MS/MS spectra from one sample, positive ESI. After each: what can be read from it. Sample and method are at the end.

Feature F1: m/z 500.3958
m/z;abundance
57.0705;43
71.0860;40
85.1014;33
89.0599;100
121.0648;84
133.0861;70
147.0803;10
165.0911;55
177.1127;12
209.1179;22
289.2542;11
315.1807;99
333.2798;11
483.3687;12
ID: [M+NH4]+ of C28H50O6; a weak lead is CCCCCCCCCCCCc1ccc(OCCOCCOCCOCCOCCO)cc1 or something close to it. It comes off at 384 s.
Chance of each structure for C28H50O6 [M+NH4]+: 0.17 CCCCCCCCCCCCc1ccc(OCCOCCOCCOCCOCCO)cc1; 0.05 CCCCCCCCCC(C)(C)c1ccc(OCCOCCOCCOCCOCCO)cc1 (in silico); 0.78 none of these
Fragment ions: 57.0705: C4H9+; 71.0860: C5H11+; 85.1014: C6H13+; 121.0648: C8H9O+; 147.0803: C10H11O+; 165.0911: C10H13O2+; 209.1179: C12H17O3+; 315.1807: C16H27O6+; 483.3687: C28H51O6+ (loss of NH3)

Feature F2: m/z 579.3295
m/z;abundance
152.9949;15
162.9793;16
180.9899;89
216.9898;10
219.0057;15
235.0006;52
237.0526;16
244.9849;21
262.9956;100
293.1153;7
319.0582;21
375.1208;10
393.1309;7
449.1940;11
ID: Best ion formula, uncertain: C28H52O10P+. It comes off at 389 s.
Fragment ions: 152.9949: C3H6O5P+; 162.9793: C4H4O5P+; 180.9899: C4H6O6P+; 216.9898: C7H6O6P+; 219.0057: C7H8O6P+; 235.0006: C7H8O7P+; 237.0526: C8H14O6P+; 244.9849: C8H6O7P+; 262.9956: C8H8O8P+; 293.1153: C12H22O6P+; 393.1309: C16H26O9P+; 449.1940: C20H34O9P+

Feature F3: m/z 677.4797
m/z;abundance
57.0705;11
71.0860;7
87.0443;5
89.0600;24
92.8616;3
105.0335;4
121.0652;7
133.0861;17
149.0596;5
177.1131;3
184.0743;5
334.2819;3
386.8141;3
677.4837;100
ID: Best ion formula, uncertain: C34H70NaO11+. This ion alone may not settle the call. It comes off at 377 s.
Fragment ions: 57.0705: C4H9+; 71.0860: C5H11+; 87.0443: C4H7O2+; 89.0600: C4H9O2+; 105.0335: C7H5O+; 121.0652: C8H9O+; 133.0861: C6H13O3+; 149.0596: C9H9O2+; 177.1131: C8H17O4+; 677.4837: C34H70NaO11+ (precursor)

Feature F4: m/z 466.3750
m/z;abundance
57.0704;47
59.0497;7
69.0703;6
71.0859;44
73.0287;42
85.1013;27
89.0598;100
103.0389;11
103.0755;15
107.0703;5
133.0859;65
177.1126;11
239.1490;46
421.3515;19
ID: Ion C24H52NO7+, likely [M+NH4]+ of C24H48O7; structure open. Class: Carboxylic acids and derivatives. It comes off at 385 s.
Chance of each structure for C24H48O7 [M+NH4]+: 0.07 CCCCCCCCCCCCCC(=O)OCCOCCOCCOCCOCCO; 0.07 CCCCCCCCCCCCCOCCOCCOCCOCCOCCOC=O (in silico); 0.04 CCCCCCCCCCCCOCCOCCOCCOCCOCCOC(C)=O; 0.82 none of these
Fragment ions: 57.0704: C4H9+; 59.0497: C3H7O+; 69.0703: C5H9+; 71.0859: C5H11+; 73.0287: C3H5O2+; 85.1013: C6H13+; 103.0389: C4H7O3+; 103.0755: C5H11O2+; 107.0703: C4H11O3+; 239.1490: C10H23O6+; 421.3515: C23H49O6+ (loss of CH3NO)

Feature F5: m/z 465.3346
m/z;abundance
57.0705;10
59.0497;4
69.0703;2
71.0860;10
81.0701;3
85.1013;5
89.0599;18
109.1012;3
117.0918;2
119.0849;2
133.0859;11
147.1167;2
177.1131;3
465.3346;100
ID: Best ion formula, uncertain: C29H46NaO3+. This ion alone may not settle the call. It comes off at 379 s.
Fragment ions: 57.0705: C4H9+; 59.0497: C3H7O+; 69.0703: C5H9+; 71.0860: C5H11+; 81.0701: C6H9+; 85.1013: C6H13+; 109.1012: C8H13+; 117.0918: C6H13O2+; 119.0849: C9H11+; 147.1167: C11H15+; 465.3346: C29H46NaO3+ (precursor)

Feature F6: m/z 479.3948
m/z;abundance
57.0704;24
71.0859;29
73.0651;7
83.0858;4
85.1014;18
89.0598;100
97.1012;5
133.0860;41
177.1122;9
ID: [M+H]+ of C26H54O7; a weak lead is 3,6,9,12,15,18-Hexaoxadotriacontan-1-ol, CCCCCCCCCCCCCCOCCOCCOCCOCCOCCOCCO or something close to it. It comes off at 386 s.
Chance of each structure for C26H54O7 [M+H]+: 0.67 3,6,9,12,15,18-Hexaoxadotriacontan-1-ol, CCCCCCCCCCCCCCOCCOCCOCCOCCOCCOCCO; 0.33 none of these
Fragment ions: 57.0704: C4H9+; 71.0859: C5H11+; 73.0651: C4H9O+; 83.0858: C6H11+; 85.1014: C6H13+; 97.1012: C7H13+

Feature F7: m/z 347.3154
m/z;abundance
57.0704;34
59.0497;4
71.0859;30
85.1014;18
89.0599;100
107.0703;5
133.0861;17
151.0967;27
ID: Likely 2-[2-(2-tetradecoxyethoxy)ethoxy]ethanol, CCCCCCCCCCCCCCOCCOCCOCCO or a close isomer (C20H42O4, [M+H]+). Class: Organooxygen compounds. It comes off at 390 s.
Chance of each structure for C20H42O4 [M+H]+: 0.71 2-[2-(2-tetradecoxyethoxy)ethoxy]ethanol, CCCCCCCCCCCCCCOCCOCCOCCO; 0.29 none of these
Fragment ions: 57.0704: C4H9+; 59.0497: C3H7O+; 71.0859: C5H11+; 85.1014: C6H13+; 107.0703: C4H11O3+; 151.0967: C6H15O4+

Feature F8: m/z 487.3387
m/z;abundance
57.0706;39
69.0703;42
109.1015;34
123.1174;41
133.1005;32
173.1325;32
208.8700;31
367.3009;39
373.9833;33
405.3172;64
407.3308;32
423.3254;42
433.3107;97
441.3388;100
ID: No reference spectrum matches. No confident formula. Small ions: 173.1325 C13H17+, 123.1174 C9H15+, 109.1015 C8H13+, 69.0703 C5H9+. It comes off at 397 s.

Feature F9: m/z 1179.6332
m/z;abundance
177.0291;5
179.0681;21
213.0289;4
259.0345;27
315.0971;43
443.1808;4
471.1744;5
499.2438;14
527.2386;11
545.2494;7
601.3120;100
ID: The ion is C56H102NaO20P2+. This ion alone may not settle the call. Some main peaks are unassigned, so the spectrum may be mixed. It comes off at 389 s.

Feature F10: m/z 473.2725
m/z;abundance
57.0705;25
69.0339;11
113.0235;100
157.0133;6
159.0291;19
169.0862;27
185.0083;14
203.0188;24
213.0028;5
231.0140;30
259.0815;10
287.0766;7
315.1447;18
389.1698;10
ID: Ion C24H41O9+, likely [M+H]+ of C24H40O9; structure open. It comes off at 380 s.
Chance of each structure for C24H40O9 [M+H]+: 0.15 tetrabutyl oxolane-2,3,4,5-tetracarboxylate, CCCCOC(=O)C1OC(C(=O)OCCCC)C(C(=O)OCCCC)C1C(=O)OCCCC; 0.13 tetrakis(2-methylpropyl) oxolane-2,3,4,5-tetracarboxylate, CC(C)COC(=O)C1OC(C(=O)OCC(C)C)C(C(=O)OCC(C)C)C1C(=O)OCC(C)C; 0.72 none of these
Fragment ions: 57.0705: C4H9+; 69.0339: C4H5O+; 113.0235: C5H5O3+; 157.0133: C6H5O5+; 159.0291: C6H7O5+; 169.0862: C9H13O3+; 185.0083: C7H5O6+; 203.0188: C7H7O7+; 213.0028: C8H5O7+; 231.0140: C8H7O8+; 259.0815: C11H15O7+; 287.0766: C12H15O8+; 315.1447: C15H23O7+

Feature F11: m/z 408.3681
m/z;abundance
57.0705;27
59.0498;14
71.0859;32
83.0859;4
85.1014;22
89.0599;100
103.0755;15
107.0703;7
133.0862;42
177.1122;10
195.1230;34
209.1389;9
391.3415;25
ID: [M+NH4]+ of C22H46O5; a weak lead is 2-[2-[2-(2-tetradecoxyethoxy)ethoxy]ethoxy]ethanol, CCCCCCCCCCCCCCOCCOCCOCCOCCO or something close to it. It comes off at 388 s.
Chance of each structure for C22H46O5 [M+NH4]+: 0.68 2-[2-[2-(2-tetradecoxyethoxy)ethoxy]ethoxy]ethanol, CCCCCCCCCCCCCCOCCOCCOCCOCCO; 0.32 none of these
Fragment ions: 57.0705: C4H9+; 59.0498: C3H7O+; 71.0859: C5H11+; 83.0859: C6H11+; 85.1014: C6H13+; 103.0755: C5H11O2+; 107.0703: C4H11O3+; 195.1230: C8H19O5+; 209.1389: C9H21O5+; 391.3415: C22H47O5+ (loss of NH3)

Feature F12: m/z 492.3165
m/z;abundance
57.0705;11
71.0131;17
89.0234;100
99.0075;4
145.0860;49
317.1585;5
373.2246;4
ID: Ion C24H46NO9+, likely [M+NH4]+ of C24H42O9; structure open. It comes off at 387 s.
Fragment ions: 57.0705: C4H9+; 71.0131: C3H3O2+; 89.0234: C3H5O3+; 99.0075: C4H3O3+; 145.0860: C7H13O3+

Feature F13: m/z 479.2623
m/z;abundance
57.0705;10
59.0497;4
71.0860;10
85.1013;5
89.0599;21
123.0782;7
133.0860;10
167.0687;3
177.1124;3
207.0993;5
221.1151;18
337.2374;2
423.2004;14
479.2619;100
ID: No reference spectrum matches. Formula candidates: C24H40NaO8+ (100% of fragment height). Precursor loses C4H8 to 423.2004. Small ions: 133.0860 C6H13O3+, 89.0599 C4H9O2+, 85.1013 C6H13+, 71.0860 C5H11+, 59.0497 C3H7O+, 57.0705 C4H9+. It comes off at 378 s.

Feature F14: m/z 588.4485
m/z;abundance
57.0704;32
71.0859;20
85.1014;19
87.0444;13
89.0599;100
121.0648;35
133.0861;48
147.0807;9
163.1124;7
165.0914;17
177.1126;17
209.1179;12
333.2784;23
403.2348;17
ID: [M+NH4]+ of C32H58O8; a weak lead is CCCCCCCCCCCCc1ccc(OCCOCCOCCOCCOCCOCCOCCO)cc1 or something close to it. It comes off at 383 s.
Chance of each structure for C32H58O8 [M+NH4]+: 0.09 CCCCCCCCCCCCc1ccc(OCCOCCOCCOCCOCCOCCOCCO)cc1; 0.03 CCCCCCCCCCC(C)c1ccc(OCCOCCOCCOCCOCCOCCOCCO)cc1 (in silico); 0.88 none of these
Fragment ions: 57.0704: C4H9+; 71.0859: C5H11+; 85.1014: C6H13+; 87.0444: C4H7O2+; 121.0648: C8H9O+; 147.0807: C10H11O+; 163.1124: C11H15O+; 165.0914: C10H13O2+; 209.1179: C12H17O3+

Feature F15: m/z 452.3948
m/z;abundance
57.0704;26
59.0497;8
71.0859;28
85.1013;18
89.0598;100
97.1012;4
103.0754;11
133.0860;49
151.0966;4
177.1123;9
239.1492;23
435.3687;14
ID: [M+NH4]+ of C24H50O6; a weak lead is CCCCCCCCCCCCCCOCCOCCOCCOCCOCCO or something close to it. It comes off at 386 s.
Chance of each structure for C24H50O6 [M+NH4]+: 0.54 CCCCCCCCCCCCCCOCCOCCOCCOCCOCCO; 0.46 none of these
Fragment ions: 57.0704: C4H9+; 59.0497: C3H7O+; 71.0859: C5H11+; 85.1013: C6H13+; 97.1012: C7H13+; 103.0754: C5H11O2+; 151.0966: C6H15O4+; 239.1492: C10H23O6+; 435.3687: C24H51O6+ (loss of NH3)

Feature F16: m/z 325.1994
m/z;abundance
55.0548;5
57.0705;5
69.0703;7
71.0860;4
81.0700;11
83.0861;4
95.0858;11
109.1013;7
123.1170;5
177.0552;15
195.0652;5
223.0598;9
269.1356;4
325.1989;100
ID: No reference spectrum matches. No confident formula. Small ions: 123.1170 C9H15+, 109.1013 C8H13+, 95.0858 C7H11+, 83.0861 C6H11+, 81.0700 C6H9+, 71.0860 C5H11+, 69.0703 C5H9+, 57.0705 C4H9+, 55.0548 C4H7+. It comes off at 394 s.

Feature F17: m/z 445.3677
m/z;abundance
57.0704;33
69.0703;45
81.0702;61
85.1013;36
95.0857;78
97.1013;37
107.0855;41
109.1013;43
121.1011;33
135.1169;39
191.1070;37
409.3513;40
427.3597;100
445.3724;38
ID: Ion C29H49O3+, likely [M+H]+ of C29H48O3; structure open. It comes off at 396 s.
Fragment ions: 57.0704: C4H9+; 69.0703: C5H9+; 81.0702: C6H9+; 85.1013: C6H13+; 95.0857: C7H11+; 97.1013: C7H13+; 107.0855: C8H11+; 109.1013: C8H13+; 121.1011: C9H13+; 135.1169: C10H15+; 191.1070: C12H15O2+; 445.3724: C29H49O3+ (precursor)

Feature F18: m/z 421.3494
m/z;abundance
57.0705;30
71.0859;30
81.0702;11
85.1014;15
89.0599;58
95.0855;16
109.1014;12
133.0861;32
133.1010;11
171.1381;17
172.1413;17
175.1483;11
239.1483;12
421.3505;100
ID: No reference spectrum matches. No confident formula. Small ions: 171.1381 C10H19O2+, 133.1010 C10H13+, 133.0861 C6H13O3+, 109.1014 C8H13+, 95.0855 C7H11+, 89.0599 C4H9O2+, 85.1014 C6H13+, 81.0702 C6H9+, 71.0859 C5H11+, 57.0705 C4H9+. It comes off at 385 s.

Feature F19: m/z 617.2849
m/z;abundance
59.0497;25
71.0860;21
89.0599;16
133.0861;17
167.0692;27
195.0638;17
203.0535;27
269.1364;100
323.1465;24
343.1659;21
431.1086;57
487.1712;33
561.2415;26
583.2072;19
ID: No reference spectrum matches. No confident formula. Small ions: 133.0861 C6H13O3+, 89.0599 C4H9O2+, 71.0860 C5H11+, 59.0497 C3H7O+. It comes off at 390 s.

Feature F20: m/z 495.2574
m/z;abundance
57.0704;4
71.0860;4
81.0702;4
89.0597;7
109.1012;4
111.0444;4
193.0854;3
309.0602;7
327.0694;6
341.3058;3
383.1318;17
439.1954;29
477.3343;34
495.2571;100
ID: Ion C24H40NaO9+, likely [M+Na]+ of C24H40O9; structure open. This ion alone may not settle the call. It comes off at 378 s.
Fragment ions: 57.0704: C4H9+; 71.0860: C5H11+; 81.0702: C6H9+; 89.0597: C4H9O2+; 109.1012: C8H13+; 111.0444: C6H7O2+; 193.0854: C11H13O3+; 327.0694: C12H16NaO9+; 383.1318: C16H24NaO9+; 439.1954: C20H32NaO9+ (loss of C4H8); 495.2571: C24H40NaO9+ (precursor)

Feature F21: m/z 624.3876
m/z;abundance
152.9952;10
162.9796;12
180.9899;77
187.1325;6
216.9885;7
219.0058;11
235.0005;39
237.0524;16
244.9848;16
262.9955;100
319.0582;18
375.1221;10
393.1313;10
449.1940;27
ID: Best ion formula, uncertain: C30H59NO10P+. It comes off at 388 s.
Fragment ions: 152.9952: C3H6O5P+; 162.9796: C4H4O5P+; 180.9899: C4H6O6P+; 187.1325: C10H19O3+; 219.0058: C7H8O6P+; 235.0005: C7H8O7P+; 237.0524: C8H14O6P+; 244.9848: C8H6O7P+; 262.9955: C8H8O8P+; 319.0582: C12H16O8P+

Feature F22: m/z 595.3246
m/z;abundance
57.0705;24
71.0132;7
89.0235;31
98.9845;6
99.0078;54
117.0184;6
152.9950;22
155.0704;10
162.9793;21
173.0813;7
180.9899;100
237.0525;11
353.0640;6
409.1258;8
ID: Best ion formula, uncertain: C28H52O11P+. It comes off at 392 s.
Fragment ions: 57.0705: C4H9+; 71.0132: C3H3O2+; 89.0235: C3H5O3+; 98.9845: H4O4P+; 99.0078: C4H3O3+; 117.0184: C4H5O4+; 152.9950: C3H6O5P+; 155.0704: C8H11O3+; 162.9793: C4H4O5P+; 173.0813: C8H13O4+; 180.9899: C4H6O6P+; 237.0525: C8H14O6P+; 353.0640: C12H18O10P+; 409.1258: C16H26O10P+

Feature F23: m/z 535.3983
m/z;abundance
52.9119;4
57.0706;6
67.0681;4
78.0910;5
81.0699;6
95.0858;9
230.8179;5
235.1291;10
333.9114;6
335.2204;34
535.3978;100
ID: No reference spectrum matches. No confident formula. Small ions: 95.0858 C7H11+, 81.0699 C6H9+. It comes off at 393 s.

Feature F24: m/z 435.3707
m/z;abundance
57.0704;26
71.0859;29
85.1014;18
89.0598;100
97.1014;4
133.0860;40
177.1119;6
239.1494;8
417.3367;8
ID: [M+H]+ of C24H50O6; a weak lead is CCCCCCCCCCCCCCOCCOCCOCCOCCOCCO or something close to it. It comes off at 387 s.
Chance of each structure for C24H50O6 [M+H]+: 0.54 CCCCCCCCCCCCCCOCCOCCOCCOCCOCCO; 0.46 none of these
Fragment ions: 57.0704: C4H9+; 71.0859: C5H11+; 85.1014: C6H13+; 97.1014: C7H13+; 239.1494: C10H23O6+

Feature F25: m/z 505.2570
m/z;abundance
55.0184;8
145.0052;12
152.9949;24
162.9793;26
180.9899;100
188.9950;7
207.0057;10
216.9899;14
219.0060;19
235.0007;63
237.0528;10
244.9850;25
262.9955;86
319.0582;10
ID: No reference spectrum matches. Formula candidates: C24H42O9P+ (94% of fragment height); C26H42KO7+ (94% of fragment height). The first would be C24H41O9P as [M+H]+. Assuming C24H42O9P+: main product ions: 319.0582 C12H16O8P+, 262.9955 C8H8O8P+, 244.9850 C8H6O7P+, 237.0528 C8H14O6P+, 235.0007 C7H8O7P+, 219.0060 C7H8O6P+, 216.9899 C7H6O6P+, 207.0057 C6H8O6P+, 188.9950 C6H6O5P+, 180.9899 C4H6O6P+, 162.9793 C4H4O5P+, 152.9949 C3H6O5P+, 145.0052 C5H6O3P+, 55.0184 C3H3O+. It comes off at 388 s.

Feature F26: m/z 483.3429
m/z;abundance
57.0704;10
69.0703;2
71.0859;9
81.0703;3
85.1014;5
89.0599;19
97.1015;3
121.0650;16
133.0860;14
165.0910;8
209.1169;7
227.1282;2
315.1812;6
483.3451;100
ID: Best ion formula, uncertain: C29H48NaO4+. This ion alone may not settle the call. It comes off at 382 s.
Fragment ions: 57.0704: C4H9+; 69.0703: C5H9+; 71.0859: C5H11+; 81.0703: C6H9+; 85.1014: C6H13+; 97.1015: C7H13+; 121.0650: C8H9O+; 165.0910: C10H13O2+; 209.1169: C12H17O3+; 227.1282: C12H19O4+; 483.3451: C29H48NaO4+ (precursor)

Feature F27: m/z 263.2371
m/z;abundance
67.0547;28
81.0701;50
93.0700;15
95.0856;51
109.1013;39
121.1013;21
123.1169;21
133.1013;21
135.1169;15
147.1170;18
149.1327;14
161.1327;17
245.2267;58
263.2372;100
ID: The ion is C18H31O+. It comes off at 385 s.
Fragment ions: 67.0547: C5H7+; 81.0701: C6H9+; 93.0700: C7H9+; 95.0856: C7H11+; 109.1013: C8H13+; 121.1013: C9H13+; 123.1169: C9H15+; 133.1013: C10H13+; 135.1169: C10H15+; 147.1170: C11H15+; 149.1327: C11H17+; 161.1327: C12H17+; 245.2267: C18H29+ (loss of H2O); 263.2372: C18H31O+ (precursor)

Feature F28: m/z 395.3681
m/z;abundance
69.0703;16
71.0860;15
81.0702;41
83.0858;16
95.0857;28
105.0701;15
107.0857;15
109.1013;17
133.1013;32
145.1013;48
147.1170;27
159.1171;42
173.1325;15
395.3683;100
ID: Ion C29H47+, likely [M+H-2H2O]+ of C29H50O2; structure open. Class: Steroids and steroid derivatives. It comes off at 382 s.
Fragment ions: 69.0703: C5H9+; 71.0860: C5H11+; 81.0702: C6H9+; 83.0858: C6H11+; 95.0857: C7H11+; 105.0701: C8H9+; 107.0857: C8H11+; 109.1013: C8H13+; 133.1013: C10H13+; 145.1013: C11H13+; 147.1170: C11H15+; 159.1171: C12H15+; 173.1325: C13H17+; 395.3683: C29H47+ (precursor)

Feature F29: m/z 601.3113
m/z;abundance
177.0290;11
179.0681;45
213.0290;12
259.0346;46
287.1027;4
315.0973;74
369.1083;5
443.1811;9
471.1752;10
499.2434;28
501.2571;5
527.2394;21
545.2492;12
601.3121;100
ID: Ion C28H51NaO10P+, likely [M+Na]+ of C28H51O10P; structure open. It comes off at 388 s.
Fragment ions: 177.0290: C4H11NaO4P+; 179.0681: C8H12NaO3+; 213.0290: C7H11NaO4P+; 259.0346: C8H13NaO6P+; 287.1027: C11H21NaO5P+; 315.0973: C12H21NaO6P+; 369.1083: C15H23NaO7P+; 443.1811: C19H33NaO8P+; 471.1752: C20H33NaO9P+; 499.2434: C23H41NaO8P+; 527.2394: C24H41NaO9P+ (loss of C4H10O); 545.2492: C24H43NaO10P+ (loss of C4H8); 601.3121: C28H51NaO10P+ (precursor)

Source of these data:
Sample origin: Homo sapiens
MS platform: Q Exactive
Sample metadata: method: C18 reverse phase, positive ESI, Q Exactive; time: day 7; treatment: bacteriophage therapy with antibiotics; clinical group: Staphylococcus aureus device infection; material: saliva swab; extract: methanol-water (4:1)
Title: Bacteriophage
Repository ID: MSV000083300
